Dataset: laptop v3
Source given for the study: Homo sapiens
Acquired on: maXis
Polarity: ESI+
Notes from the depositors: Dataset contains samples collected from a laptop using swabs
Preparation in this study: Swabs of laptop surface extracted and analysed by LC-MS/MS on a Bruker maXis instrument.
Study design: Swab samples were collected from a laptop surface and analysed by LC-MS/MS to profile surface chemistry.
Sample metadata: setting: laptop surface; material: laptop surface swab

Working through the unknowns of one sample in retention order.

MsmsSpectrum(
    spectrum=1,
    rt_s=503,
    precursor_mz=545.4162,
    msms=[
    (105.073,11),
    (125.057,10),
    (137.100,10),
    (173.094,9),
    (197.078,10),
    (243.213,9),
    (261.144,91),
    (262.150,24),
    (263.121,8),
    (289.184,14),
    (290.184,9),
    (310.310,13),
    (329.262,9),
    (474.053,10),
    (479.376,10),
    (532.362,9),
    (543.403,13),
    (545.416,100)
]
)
C32H58NaO5+; most likely C32H58O5 as [M+Na]+. No structure assigned. This scan alone may not settle the call.
Annotated peaks: 545.416 = precursor; 479.376 = C29H51O5+ (loss of C3H7Na); 261.144 = C14H22NaO3+; 197.078 = C8H14NaO4+; 173.094 = C10H14NaO+; 125.057 = C5H10NaO2+

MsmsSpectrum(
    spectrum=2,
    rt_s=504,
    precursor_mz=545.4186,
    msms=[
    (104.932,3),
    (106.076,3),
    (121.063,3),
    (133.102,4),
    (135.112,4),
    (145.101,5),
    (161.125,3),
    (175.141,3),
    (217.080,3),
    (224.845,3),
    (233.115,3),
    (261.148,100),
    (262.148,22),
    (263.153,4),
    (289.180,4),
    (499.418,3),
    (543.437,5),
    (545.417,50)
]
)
Ion formula probably C32H58NaO5+. This scan alone may not settle the call.
Annotated peaks: 545.417 = precursor; 145.101 = C11H13+

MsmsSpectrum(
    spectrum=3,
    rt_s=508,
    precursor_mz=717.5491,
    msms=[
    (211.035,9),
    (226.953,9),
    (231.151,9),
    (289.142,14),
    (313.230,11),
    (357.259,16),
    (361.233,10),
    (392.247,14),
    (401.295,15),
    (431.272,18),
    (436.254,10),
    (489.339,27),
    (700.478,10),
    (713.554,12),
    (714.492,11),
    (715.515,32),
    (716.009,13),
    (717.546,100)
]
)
Unknown.
